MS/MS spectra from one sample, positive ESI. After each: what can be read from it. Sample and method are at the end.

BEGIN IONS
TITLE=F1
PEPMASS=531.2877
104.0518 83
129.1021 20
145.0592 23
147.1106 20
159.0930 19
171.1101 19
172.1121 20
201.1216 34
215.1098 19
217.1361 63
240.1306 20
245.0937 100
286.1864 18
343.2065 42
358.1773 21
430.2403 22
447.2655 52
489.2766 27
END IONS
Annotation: Precursor loses C2H2O to 489.2766. Low-mass fragments fit 172.1121 C12H14N+, 145.0592 C5H9N2O3+. Formula: undetermined. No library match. Observed at 3.9 min.

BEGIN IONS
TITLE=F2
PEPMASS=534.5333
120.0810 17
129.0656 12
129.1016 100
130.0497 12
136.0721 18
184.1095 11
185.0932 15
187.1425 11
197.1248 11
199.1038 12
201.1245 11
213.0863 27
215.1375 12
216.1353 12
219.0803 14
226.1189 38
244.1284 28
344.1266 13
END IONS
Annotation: Low-mass fragments fit 130.0497 C5H8NO3+, 120.0810 C8H10N+. Formula: undetermined. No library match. Observed at 3.8 min.

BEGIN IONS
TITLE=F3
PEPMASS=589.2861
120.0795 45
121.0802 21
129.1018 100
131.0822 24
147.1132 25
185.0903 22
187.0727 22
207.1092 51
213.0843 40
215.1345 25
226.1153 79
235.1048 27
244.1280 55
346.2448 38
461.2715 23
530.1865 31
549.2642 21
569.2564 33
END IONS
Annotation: Low-mass fragments fit 120.0795 C8H10N+. Formula: undetermined. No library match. Observed at 3.9 min.

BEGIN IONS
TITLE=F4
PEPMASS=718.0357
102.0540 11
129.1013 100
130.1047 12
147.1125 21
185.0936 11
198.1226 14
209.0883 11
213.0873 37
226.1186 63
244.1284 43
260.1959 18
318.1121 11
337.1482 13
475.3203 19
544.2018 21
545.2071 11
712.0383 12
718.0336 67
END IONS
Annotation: Low-mass fragments fit 102.0540 C4H8NO2+. Formula: undetermined. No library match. Observed at 3.8 min.

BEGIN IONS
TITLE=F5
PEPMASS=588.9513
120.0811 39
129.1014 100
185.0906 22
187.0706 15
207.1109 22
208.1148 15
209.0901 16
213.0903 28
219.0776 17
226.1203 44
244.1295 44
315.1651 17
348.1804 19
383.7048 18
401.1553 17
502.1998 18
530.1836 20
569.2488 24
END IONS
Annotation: Low-mass fragments fit 120.0811 C8H10N+. Formula: undetermined. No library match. Observed at 3.9 min.

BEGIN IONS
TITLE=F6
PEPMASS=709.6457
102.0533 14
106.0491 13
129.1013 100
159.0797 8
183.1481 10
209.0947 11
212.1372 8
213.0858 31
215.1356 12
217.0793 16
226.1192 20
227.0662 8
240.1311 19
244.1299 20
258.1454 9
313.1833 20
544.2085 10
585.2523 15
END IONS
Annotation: Low-mass fragments fit 106.0491 C3H8NO3+, 102.0533 C4H8NO2+. Formula: undetermined. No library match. Observed at 3.7 min.

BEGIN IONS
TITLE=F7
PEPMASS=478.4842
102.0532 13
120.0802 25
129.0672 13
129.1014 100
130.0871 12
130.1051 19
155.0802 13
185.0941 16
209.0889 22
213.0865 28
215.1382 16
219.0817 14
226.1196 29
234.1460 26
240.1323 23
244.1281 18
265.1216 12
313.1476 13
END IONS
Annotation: Low-mass fragments fit 120.0802 C8H10N+, 102.0532 C4H8NO2+. Formula: undetermined. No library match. Observed at 3.7 min.

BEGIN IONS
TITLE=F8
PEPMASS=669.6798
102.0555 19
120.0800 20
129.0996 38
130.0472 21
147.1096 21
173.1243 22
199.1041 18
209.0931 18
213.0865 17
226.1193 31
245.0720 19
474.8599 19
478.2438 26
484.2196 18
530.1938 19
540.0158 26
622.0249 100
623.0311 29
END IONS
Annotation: Low-mass fragments fit 120.0800 C8H10N+, 102.0555 C4H8NO2+. Formula: undetermined. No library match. Observed at 4.0 min.

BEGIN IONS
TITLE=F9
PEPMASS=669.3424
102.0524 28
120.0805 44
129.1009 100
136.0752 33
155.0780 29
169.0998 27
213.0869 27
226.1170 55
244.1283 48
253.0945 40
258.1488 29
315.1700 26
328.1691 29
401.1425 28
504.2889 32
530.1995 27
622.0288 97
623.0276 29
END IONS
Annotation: Low-mass fragments fit 169.0998 C13H13+, 120.0805 C8H10N+. Formula: undetermined. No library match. Observed at 4.0 min.

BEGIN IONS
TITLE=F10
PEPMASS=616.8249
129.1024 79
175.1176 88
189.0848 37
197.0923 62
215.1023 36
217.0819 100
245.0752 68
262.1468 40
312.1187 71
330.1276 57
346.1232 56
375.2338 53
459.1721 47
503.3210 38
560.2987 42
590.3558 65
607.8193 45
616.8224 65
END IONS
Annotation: Formula: undetermined. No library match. Observed at 3.8 min.

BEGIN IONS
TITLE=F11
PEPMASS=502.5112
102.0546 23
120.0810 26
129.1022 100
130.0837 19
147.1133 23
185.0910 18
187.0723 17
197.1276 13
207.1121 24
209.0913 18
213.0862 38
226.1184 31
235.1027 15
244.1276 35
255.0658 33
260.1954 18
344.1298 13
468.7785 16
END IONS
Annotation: Low-mass fragments fit 120.0810 C8H10N+, 102.0546 C4H8NO2+. Formula: undetermined. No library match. Observed at 4.0 min.

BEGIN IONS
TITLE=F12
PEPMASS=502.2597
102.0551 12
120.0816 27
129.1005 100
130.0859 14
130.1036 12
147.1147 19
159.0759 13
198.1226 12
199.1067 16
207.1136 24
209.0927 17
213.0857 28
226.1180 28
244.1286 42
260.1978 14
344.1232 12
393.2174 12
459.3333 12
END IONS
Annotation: Low-mass fragments fit 130.0859 C6H12NO2+, 102.0551 C4H8NO2+. Formula: undetermined. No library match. Observed at 4.0 min.

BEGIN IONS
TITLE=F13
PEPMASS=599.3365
120.0795 52 C8H10N+
129.1006 65
136.0740 29 C8H10NO+
141.1012 51 C7H13N2O+
143.1166 34 C7H15N2O+
169.0965 100 C8H13N2O2+
170.0980 29
200.1373 27 C9H18N3O2+
201.0861 31
201.1238 44 C12H15N3+•
203.1383 52 C9H19N2O3+
282.1826 52 C19H24NO+
326.1715 58
369.2087 27
371.2263 73
379.2198 33 C20H31N2O5+
397.2052 50 C18H29N4O6+
441.2686 30 C21H37N4O6+
END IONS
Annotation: Likely formula C27H46N6O9 ([M+H]+, ion C27H47N6O9+). Class: Polypeptides. A better scan would help confirm this. Observed at 4.0 min.

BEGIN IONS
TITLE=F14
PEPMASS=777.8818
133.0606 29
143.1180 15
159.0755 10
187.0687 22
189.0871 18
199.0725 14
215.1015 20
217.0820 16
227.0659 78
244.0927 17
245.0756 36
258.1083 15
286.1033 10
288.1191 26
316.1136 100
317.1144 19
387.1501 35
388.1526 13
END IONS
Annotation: Low-mass fragments fit 143.1180 C7H15N2O+. Formula: undetermined. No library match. Observed at 3.8 min.

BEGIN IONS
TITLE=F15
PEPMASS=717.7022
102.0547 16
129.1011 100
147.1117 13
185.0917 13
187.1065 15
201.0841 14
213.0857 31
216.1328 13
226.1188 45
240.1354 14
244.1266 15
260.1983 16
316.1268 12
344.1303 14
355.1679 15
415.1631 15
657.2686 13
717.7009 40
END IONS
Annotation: Low-mass fragments fit 147.1117 C6H15N2O2+, 102.0547 C4H8NO2+. Formula: undetermined. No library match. Observed at 3.8 min.

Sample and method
Source: Mus musculus
Instrument: maXis
Preparation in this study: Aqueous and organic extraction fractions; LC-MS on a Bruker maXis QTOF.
Extract: aqueous
Data set: Mouse dataset
Accession: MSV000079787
